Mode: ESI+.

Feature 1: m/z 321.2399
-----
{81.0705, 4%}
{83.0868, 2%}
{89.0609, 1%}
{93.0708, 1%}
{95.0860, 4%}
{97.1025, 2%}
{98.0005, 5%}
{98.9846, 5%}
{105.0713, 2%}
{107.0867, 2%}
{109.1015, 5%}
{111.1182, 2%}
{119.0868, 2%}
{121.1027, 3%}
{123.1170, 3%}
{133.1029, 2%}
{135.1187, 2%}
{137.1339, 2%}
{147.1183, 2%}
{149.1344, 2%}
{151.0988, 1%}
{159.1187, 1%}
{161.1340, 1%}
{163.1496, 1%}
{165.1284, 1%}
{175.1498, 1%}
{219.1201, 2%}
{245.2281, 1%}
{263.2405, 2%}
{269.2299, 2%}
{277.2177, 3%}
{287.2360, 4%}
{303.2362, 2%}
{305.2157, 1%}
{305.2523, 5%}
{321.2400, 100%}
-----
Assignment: Likely formula C18H34O3 ([M+Na]+, ion C18H34NaO3+). RT 329 s.

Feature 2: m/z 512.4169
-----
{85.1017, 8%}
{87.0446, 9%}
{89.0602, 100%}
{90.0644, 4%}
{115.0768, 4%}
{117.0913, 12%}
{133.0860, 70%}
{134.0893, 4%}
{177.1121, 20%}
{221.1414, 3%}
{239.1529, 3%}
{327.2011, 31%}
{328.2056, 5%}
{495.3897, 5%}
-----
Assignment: Tentatively Dodecylheptaglycol, CCCCCCCCCCCCOCCOCCOCCOCCOCCOCCOCCO or a related isomer (C26H54O8, [M+NH4]+). Class: Organooxygen compounds. Confidence 0.69. RT 331 s.
Peak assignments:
- 85.1017 C6H13+
- 87.0446 C4H7O2+
- 89.0602 C4H9O2+
- 117.0913 C6H13O2+
- 133.0860 C6H13O3+
- 177.1121 C8H17O4+
- 327.2011 C14H31O8+
- 495.3897 C26H55O8+
Possible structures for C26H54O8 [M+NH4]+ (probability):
- 69% Dodecylheptaglycol, CCCCCCCCCCCCOCCOCCOCCOCCOCCOCCOCCO
- 31% other

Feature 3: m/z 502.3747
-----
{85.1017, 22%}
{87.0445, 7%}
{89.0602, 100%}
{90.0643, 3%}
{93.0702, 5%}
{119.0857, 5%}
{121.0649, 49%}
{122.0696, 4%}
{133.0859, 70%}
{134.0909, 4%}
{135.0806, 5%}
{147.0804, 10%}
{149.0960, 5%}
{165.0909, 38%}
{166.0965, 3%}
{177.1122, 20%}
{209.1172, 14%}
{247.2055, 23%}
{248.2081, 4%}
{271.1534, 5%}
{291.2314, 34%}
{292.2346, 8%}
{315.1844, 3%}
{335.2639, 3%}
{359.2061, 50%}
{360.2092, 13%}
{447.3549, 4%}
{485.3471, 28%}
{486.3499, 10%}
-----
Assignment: Tentatively CCCCCCCCCc1ccc(OCCOCCOCCOCCOCCOCCO)cc1 or a related isomer (C27H48O7, [M+NH4]+). Class: Benzene and substituted derivatives. Confidence 0.51. RT 328 s.
Peak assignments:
- 85.1017 C6H13+
- 87.0445 C4H7O2+
- 93.0702 C7H9+
- 119.0857 C9H11+
- 121.0649 C8H9O+
- 135.0806 C9H11O+
- 147.0804 C10H11O+
- 149.0960 C10H13O+
- 165.0909 C10H13O2+
- 209.1172 C12H17O3+
- 247.2055 C17H27O+
- 359.2061 C18H31O7+
- 485.3471 C27H49O7+
Possible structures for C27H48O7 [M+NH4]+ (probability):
- 21% CCCCCCC(C)(C)c1ccc(OCCOCCOCCOCCOCCOCCO)cc1
- 14% CCCCCCCCCc1ccc(OCCOCCOCCOCCOCCOCCO)cc1
- 65% other

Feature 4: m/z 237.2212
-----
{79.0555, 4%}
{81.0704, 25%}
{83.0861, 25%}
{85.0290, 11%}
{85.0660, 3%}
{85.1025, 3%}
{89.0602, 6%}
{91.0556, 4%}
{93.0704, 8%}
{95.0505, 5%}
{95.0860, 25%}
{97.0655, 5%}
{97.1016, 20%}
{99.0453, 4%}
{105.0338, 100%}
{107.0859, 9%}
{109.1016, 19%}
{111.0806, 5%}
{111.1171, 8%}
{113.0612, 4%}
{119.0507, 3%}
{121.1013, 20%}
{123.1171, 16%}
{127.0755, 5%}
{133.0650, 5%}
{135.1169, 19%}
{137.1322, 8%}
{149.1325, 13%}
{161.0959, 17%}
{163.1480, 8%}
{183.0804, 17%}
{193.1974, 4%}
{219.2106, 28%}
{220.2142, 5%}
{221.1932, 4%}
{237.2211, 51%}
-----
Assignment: Ion formula C16H29O+; adduct and structure open. Confidence 1.00. RT 329 s.
Peak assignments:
- 81.0704 C6H9+
- 83.0861 C6H11+
- 93.0704 C7H9+
- 95.0860 C7H11+
- 97.0655 C6H9O+
- 97.1016 C7H13+
- 107.0859 C8H11+
- 109.1016 C8H13+
- 111.0806 C7H11O+
- 111.1171 C8H15+
- 121.1013 C9H13+
- 123.1171 C9H15+
- 135.1169 C10H15+
- 137.1322 C10H17+
- 149.1325 C11H17+
- 163.1480 C12H19+
- 219.2106 C16H27+
- 237.2211 C16H29O+ precursor

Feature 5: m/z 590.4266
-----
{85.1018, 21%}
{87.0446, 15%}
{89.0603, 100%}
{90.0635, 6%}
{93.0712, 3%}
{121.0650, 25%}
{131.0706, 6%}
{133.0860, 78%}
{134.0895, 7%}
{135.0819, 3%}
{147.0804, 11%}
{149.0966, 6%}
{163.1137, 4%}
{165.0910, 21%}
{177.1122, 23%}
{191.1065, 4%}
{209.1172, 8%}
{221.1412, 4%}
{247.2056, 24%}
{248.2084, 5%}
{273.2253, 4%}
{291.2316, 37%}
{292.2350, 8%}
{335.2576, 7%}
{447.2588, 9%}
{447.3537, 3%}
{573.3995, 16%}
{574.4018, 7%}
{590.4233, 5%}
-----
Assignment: Tentatively CCCCCCCCCc1ccc(OCCOCCOCCOCCOCCOCCOCCOCCO)cc1 or a related isomer (C31H56O9, [M+NH4]+). Class: Phenol ethers. Confidence 0.52. RT 326 s.
Peak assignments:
- 85.1018 C6H13+
- 87.0446 C4H7O2+
- 121.0650 C8H9O+
- 131.0706 C6H11O3+
- 147.0804 C10H11O+
- 149.0966 C10H13O+
- 165.0910 C10H13O2+
- 209.1172 C12H17O3+
- 247.2056 C17H27O+
- 291.2316 C19H31O2+
- 447.2588 C22H39O9+
- 573.3995 C31H57O9+
- 590.4233 C31H60NO9+ precursor
Possible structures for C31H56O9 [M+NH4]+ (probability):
- 30% CCCCCCCCCc1ccc(OCCOCCOCCOCCOCCOCCOCCOCCO)cc1
- 20% CCCCCCC(C)(C)c1ccc(OCCOCCOCCOCCOCCOCCOCCOCCO)cc1
- 50% other

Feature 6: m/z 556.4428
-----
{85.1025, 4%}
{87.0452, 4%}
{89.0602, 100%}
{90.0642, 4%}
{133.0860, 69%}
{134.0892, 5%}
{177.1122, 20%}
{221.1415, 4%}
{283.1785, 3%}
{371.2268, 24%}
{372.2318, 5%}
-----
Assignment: Likely Octaethylene glycol monododecyl ether, CCCCCCCCCCCCOCCOCCOCCOCCOCCOCCOCCOCCO or a close isomer (C28H58O9, [M+NH4]+). Class: Organooxygen compounds. Confidence 0.73. RT 330 s.
Peak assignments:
- 89.0602 C4H9O2+
- 133.0860 C6H13O3+
- 177.1122 C8H17O4+
Possible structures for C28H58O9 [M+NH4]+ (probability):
- 73% Octaethylene glycol monododecyl ether, CCCCCCCCCCCCOCCOCCOCCOCCOCCOCCOCCOCCO
- 27% other

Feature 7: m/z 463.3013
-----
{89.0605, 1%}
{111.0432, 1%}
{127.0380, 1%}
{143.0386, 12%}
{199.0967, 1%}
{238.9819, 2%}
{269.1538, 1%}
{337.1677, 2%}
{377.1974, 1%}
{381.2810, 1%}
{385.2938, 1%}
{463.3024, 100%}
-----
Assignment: Tentative composition C25H44NaO6+. Another ion of the same compound would help confirm this. RT 328 s.

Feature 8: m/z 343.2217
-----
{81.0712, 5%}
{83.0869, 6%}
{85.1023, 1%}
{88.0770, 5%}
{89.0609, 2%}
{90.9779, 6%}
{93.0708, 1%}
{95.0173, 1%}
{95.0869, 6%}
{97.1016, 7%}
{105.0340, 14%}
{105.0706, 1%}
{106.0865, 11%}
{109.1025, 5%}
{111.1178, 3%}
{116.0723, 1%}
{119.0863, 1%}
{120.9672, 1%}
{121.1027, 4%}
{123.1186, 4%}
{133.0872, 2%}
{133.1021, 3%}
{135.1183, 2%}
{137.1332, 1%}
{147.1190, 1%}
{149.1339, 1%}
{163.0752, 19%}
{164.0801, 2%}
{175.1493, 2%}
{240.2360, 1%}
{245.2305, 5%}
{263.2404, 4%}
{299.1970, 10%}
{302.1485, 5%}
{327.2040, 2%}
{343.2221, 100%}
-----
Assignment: Tentative composition C17H31N2O5+. A better scan would help confirm this. Confidence 0.70. RT 331 s.
Peak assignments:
- 85.1023 C6H13+
- 93.0708 C7H9+
- 97.1016 C7H13+
- 105.0340 C7H5O+
- 105.0706 C8H9+
- 106.0865 C4H12NO2+
- 111.1178 C8H15+
- 119.0863 C9H11+
- 133.1021 C10H13+
- 137.1332 C10H17+
- 163.0752 C10H11O2+
- 175.1493 C13H19+
- 299.1970 C15H27N2O4+
- 343.2221 C17H31N2O5+ precursor

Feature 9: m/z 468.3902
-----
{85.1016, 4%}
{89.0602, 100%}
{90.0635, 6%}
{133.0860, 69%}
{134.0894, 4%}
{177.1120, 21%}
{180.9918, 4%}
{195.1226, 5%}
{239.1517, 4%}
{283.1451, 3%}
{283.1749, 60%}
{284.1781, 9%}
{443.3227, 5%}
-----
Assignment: Likely formula C24H50O7 ([M+NH4]+, ion C24H54NO7+). Class: Organooxygen compounds. Confidence 0.83. RT 330 s.
Peak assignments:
- 195.1226 C8H19O5+
- 283.1749 C12H27O7+
Possible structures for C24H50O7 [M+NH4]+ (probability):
- 38% Hexaethylene glycol monododecyl ether, CCCCCCCCCCCCOCCOCCOCCOCCOCCOCCO
- 5% CCCCCCCCCCC(C)OCCOCCOCCOCCOCCOCCO (in silico)
- 57% other

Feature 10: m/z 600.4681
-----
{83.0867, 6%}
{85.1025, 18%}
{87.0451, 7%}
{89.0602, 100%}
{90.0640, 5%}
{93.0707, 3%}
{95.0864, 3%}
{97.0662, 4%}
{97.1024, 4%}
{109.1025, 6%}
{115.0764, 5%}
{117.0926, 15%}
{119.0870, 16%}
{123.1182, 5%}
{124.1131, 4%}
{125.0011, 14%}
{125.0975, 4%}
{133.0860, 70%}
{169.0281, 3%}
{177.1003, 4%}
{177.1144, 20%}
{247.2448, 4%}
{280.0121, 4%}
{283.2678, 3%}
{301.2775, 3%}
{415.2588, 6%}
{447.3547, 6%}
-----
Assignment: Likely Polidocanol, CCCCCCCCCCCCOCCOCCOCCOCCOCCOCCOCCOCCOCCO or a close isomer (C30H62O10, [M+NH4]+). A better scan would help confirm this. Confidence 0.72. RT 332 s.
Peak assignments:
- 83.0867 C6H11+
- 87.0451 C4H7O2+
- 89.0602 C4H9O2+
- 115.0764 C6H11O2+
- 133.0860 C6H13O3+
- 177.1144 C11H15NO+•
Possible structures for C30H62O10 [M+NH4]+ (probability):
- 72% Polidocanol, CCCCCCCCCCCCOCCOCCOCCOCCOCCOCCOCCOCCOCCO
- 3% CCCCCCCCCCCCC(O)COCCOCCOCCOCCOCCOCCOCCOCCO
- 25% other

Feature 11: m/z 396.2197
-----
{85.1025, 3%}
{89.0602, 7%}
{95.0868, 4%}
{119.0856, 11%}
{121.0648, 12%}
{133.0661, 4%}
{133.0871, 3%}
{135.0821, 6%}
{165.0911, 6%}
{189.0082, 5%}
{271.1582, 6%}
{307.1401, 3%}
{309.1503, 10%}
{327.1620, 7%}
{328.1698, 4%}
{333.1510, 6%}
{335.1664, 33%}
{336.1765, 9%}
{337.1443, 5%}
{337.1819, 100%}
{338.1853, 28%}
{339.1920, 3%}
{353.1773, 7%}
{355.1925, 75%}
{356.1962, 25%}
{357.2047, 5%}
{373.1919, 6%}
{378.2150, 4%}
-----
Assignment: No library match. No formula scored well. Fragments with one fitting formula: 121.0648 C8H9O+, 119.0856 C9H11+, 89.0602 C4H9O2+. RT 329 s.

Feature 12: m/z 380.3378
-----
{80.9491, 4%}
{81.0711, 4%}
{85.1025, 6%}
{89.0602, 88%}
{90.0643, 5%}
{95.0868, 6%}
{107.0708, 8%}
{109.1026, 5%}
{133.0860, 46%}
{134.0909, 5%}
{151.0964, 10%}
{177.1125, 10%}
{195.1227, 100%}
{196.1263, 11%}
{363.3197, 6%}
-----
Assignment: Tentatively 3,6,9,12-Tetraoxatetracosan-1-ol, CCCCCCCCCCCCOCCOCCOCCOCCO or a related isomer (C20H42O5, [M+NH4]+). Class: Organooxygen compounds. Confidence 0.68. RT 331 s.
Peak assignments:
- 107.0708 C4H11O3+
- 151.0964 C6H15O4+
- 195.1227 C8H19O5+
Possible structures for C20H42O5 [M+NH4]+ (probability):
- 68% 3,6,9,12-Tetraoxatetracosan-1-ol, CCCCCCCCCCCCOCCOCCOCCOCCO
- 9% 2-[2-[2-(2-dodecan-2-yloxyethoxy)ethoxy]ethoxy]ethanol, CCCCCCCCCCC(C)OCCOCCOCCOCCO
- 6% 2-[2-[2-(2-dodecan-3-yloxyethoxy)ethoxy]ethoxy]ethanol, CCCCCCCCCC(CC)OCCOCCOCCOCCO
- 17% other

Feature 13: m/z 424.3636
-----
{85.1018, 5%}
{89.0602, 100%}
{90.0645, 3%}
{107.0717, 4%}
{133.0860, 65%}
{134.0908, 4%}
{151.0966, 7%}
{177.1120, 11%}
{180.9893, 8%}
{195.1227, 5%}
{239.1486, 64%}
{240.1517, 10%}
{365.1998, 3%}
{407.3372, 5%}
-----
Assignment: Likely Laureth-5, CCCCCCCCCCCCOCCOCCOCCOCCOCCO or a close isomer (C22H46O6, [M+NH4]+). Class: Organooxygen compounds. Confidence 0.71. RT 331 s.
Peak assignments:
- 85.1018 C6H13+
- 151.0966 C6H15O4+
- 195.1227 C8H19O5+
- 239.1486 C10H23O6+
- 407.3372 C22H47O6+
Possible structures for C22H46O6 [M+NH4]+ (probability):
- 71% Laureth-5, CCCCCCCCCCCCOCCOCCOCCOCCOCCO
- 29% other

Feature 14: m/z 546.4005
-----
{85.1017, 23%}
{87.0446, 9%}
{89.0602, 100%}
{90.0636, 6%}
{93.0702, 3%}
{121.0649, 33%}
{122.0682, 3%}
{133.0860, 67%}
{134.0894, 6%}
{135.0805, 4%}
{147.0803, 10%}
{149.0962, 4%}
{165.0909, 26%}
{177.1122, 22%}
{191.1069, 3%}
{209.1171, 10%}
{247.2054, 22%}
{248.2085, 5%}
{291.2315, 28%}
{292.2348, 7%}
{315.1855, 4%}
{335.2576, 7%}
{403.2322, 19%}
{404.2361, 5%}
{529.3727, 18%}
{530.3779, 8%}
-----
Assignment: Tentatively CCCCCCCCCc1ccc(OCCOCCOCCOCCOCCOCCOCCO)cc1 or a related isomer (C29H52O8, [M+NH4]+). Class: Benzene and substituted derivatives. Confidence 0.52. RT 327 s.
Peak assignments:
- 85.1017 C6H13+
- 87.0446 C4H7O2+
- 121.0649 C8H9O+
- 147.0803 C10H11O+
- 165.0909 C10H13O2+
- 209.1171 C12H17O3+
- 247.2054 C17H27O+
- 291.2315 C19H31O2+
- 403.2322 C20H35O8+
- 529.3727 C29H53O8+
Possible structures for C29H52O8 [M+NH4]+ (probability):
- 22% CCCCCCCCCc1ccc(OCCOCCOCCOCCOCCOCCOCCO)cc1
- 18% CCCCCCC(C)(C)c1ccc(OCCOCCOCCOCCOCCOCCOCCO)cc1
- 60% other

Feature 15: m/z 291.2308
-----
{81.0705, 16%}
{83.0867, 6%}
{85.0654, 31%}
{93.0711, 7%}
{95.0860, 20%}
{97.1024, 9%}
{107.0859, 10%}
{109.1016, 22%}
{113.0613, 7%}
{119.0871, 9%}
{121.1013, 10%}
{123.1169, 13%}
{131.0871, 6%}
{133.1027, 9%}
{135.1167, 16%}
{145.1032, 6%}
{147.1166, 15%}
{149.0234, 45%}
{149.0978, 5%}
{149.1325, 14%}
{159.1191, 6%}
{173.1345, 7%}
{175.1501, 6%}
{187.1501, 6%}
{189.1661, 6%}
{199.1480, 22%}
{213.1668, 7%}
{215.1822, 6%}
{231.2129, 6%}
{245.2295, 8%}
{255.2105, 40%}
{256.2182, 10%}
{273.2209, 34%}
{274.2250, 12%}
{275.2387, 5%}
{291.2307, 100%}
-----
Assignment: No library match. No formula scored well. Precursor loses H2O to 273.2209, 2 H2O to 255.2105. Fragments with one fitting formula: 149.1325 C11H17+, 135.1167 C10H15+, 123.1169 C9H15+, 121.1013 C9H13+, 109.1016 C8H13+, 107.0859 C8H11+, 95.0860 C7H11+, 85.0654 C5H9O+, 81.0705 C6H9+. RT 330 s.

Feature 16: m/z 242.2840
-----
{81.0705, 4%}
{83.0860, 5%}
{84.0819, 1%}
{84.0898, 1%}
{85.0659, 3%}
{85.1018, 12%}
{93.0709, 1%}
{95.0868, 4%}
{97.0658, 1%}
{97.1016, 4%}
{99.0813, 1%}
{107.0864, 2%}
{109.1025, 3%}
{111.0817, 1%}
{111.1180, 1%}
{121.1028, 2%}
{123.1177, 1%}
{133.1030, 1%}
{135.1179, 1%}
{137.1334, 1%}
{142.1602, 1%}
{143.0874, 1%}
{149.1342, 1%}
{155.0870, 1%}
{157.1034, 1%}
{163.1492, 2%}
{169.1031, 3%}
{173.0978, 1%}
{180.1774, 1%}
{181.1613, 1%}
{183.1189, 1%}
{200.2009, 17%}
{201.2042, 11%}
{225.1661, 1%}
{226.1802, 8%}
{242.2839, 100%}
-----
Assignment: Ion formula C16H36N+; adduct and structure open. A better scan would help confirm this. RT 330 s.

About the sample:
Listed for the study as a whole: Homo sapiens, environmental samples
Acquired on: Orbitrap (Q-Exactive)
Study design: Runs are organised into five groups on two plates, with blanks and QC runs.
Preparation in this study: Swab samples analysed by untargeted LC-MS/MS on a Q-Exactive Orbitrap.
Sample: material: swab
